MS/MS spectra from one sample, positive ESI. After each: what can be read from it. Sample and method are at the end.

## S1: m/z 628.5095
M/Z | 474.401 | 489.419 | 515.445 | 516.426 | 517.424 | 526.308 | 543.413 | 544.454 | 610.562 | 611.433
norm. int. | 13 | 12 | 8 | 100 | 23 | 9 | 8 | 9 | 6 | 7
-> Ion formula probably C36H70NO7+. (p = 0.55). tR 14.1 min.
Peaks: m/z 544.454 C31H62NO6+; m/z 517.424 C33H57O4+; m/z 516.426 C29H58NO6+; m/z 515.445 C34H59O3+

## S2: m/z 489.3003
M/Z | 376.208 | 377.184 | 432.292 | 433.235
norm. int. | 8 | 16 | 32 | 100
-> Ion formula probably C29H44O4P+. The selected precursor is its M+2 isotope peak. tR 13.8 min.

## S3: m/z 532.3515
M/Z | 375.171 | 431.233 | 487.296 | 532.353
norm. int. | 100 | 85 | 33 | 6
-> Neutral losses: C2H7N to 487.296. Tentative formulas, best first: C31H51NO4P+, score 0.38. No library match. tR 13.8 min.

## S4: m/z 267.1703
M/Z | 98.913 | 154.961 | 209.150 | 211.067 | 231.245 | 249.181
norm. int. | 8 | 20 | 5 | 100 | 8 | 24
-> The ion is C12H28O4P+. This scan alone may not settle the call. Some main peaks are unassigned, so the spectrum may be mixed. tR 14.2 min.

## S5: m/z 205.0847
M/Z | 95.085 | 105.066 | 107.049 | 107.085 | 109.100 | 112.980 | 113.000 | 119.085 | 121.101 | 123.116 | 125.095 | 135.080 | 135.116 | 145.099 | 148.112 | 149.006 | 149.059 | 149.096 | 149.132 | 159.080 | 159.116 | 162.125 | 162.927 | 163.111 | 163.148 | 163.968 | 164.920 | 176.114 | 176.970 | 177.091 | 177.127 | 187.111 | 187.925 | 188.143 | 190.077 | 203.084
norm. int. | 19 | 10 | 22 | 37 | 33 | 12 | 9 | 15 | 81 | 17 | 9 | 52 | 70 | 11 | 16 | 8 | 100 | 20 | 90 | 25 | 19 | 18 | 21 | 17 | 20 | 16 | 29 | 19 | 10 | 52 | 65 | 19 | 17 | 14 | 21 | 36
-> Ion formula probably C12H13O3+. tR 13.7 min.

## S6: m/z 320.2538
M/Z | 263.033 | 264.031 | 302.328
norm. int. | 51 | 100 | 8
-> The ion is C18H35NNaO2+. Another ion of the same compound would help confirm this. tR 13.8 min.

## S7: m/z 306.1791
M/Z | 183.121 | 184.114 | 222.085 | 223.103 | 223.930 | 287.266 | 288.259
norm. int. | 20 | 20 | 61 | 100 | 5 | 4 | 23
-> Ion formula probably C16H24N3O3+. This scan alone may not settle the call. tR 14.1 min.

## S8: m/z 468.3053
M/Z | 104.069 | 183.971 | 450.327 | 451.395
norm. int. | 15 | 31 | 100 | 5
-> Ion formula probably C22H47NO7P+. This scan alone may not settle the call. Some main peaks are unassigned, so the spectrum may be mixed. tR 14.1 min.

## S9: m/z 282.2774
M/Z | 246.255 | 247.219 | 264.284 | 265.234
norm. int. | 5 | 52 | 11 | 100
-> The ion is C18H36NO+. This scan alone may not settle the call. Some main peaks are unassigned, so the spectrum may be mixed. tR 13.9 min.

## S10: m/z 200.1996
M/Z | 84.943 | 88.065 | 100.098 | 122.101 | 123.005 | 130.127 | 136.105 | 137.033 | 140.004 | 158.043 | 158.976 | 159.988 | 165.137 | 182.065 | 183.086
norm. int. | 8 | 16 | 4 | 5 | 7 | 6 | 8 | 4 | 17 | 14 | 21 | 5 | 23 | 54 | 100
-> Ion formula probably C12H26NO+. Some main peaks are unassigned, so the spectrum may be mixed. tR 14.1 min.

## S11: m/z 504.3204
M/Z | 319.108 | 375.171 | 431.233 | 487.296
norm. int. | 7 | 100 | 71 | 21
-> Ion formula probably C29H47NO4P+. (p = 0.59). tR 14.0 min.
Candidates for C29H43O4P [M+NH4]+, with the chance of each: CC(C)(C)c1cc2c(c(C(C)(C)C)c1)OP(=O)(O)Oc1c(cc(C(C)(C)C)cc1C(C)(C)C)C2 (0.47); none of these (0.53)
Peaks: m/z 487.296 C29H44O4P+; m/z 431.233 C25H36O4P+; m/z 375.171 C21H28O4P+; m/z 319.108 C17H20O4P+

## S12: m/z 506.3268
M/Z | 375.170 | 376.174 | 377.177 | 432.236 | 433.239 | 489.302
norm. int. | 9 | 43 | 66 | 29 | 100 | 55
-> Neutral losses: NH3 to 489.302. Tentative formulas, best first: C29H48NO4S+, score 0.59. Under C29H48NO4S+: fragments: 489.302 C29H45O4S+, 433.239 C25H37O4S+, 377.177 C21H29O4S+. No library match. tR 13.7 min.

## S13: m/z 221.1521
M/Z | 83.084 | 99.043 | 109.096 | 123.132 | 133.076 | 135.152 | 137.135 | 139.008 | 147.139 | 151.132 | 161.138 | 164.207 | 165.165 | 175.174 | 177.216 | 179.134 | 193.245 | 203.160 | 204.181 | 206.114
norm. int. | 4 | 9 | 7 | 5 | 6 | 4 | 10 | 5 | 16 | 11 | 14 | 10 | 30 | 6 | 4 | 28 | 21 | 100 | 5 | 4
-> The ion is C14H21O2+. This scan alone may not settle the call. Some main peaks are unassigned, so the spectrum may be mixed. tR 14.0 min.

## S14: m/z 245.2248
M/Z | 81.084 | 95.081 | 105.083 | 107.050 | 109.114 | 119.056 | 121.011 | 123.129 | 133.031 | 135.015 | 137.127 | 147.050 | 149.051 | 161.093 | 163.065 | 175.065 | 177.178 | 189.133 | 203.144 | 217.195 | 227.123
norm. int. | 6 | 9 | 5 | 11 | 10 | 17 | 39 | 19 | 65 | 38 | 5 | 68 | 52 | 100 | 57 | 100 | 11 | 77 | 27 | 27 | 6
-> The ion is C18H29+. This scan alone may not settle the call. Some main peaks are unassigned, so the spectrum may be mixed. tR 13.9 min.

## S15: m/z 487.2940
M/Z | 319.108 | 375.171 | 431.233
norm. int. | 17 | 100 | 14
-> Tentatively CC(C)(C)c1cc2c(c(C(C)(C)C)c1)OP(=O)(O)Oc1c(cc(C(C)(C)C)cc1C(C)(C)C)C2 (C29H43O4P, [M+H]+). Likely class: Organic phosphoric acids and derivatives. (p = 0.54). tR 14.2 min.
Candidates for C29H43O4P [M+H]+, with the chance of each: CC(C)(C)c1cc2c(c(C(C)(C)C)c1)OP(=O)(O)Oc1c(cc(C(C)(C)C)cc1C(C)(C)C)C2 (0.54); CC(C)(C)c1ccc2c(C(C)(C)C)c1Cc1c(C(C)(C)C)ccc(c1C(C)(C)C)OP(=O)(O)O2 (0.04); COP1(=O)Oc2c(cc(C(C)(C)C)cc2C(C)(C)C)-c2cc(C(C)(C)C)cc(C(C)(C)C)c2O1 (0.04); CC(C)(C)c1cc2c(c(C(C)(C)C)c1)Cc1c(cc(C(C)(C)C)cc1C(C)(C)C)OP(=O)(O)O2 (0.04); none of these (0.34)
Peaks: m/z 431.233 C25H36O4P+; m/z 375.171 C21H28O4P+; m/z 319.108 C17H20O4P+

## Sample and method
Organism: Homo sapiens
Instrument: LTQ Orbitrap Velos
Time: 18 hours
Treatment: mock infection
Material: Calu-3 2B4 cells
Method: lipidomics, positive mode
Dataset: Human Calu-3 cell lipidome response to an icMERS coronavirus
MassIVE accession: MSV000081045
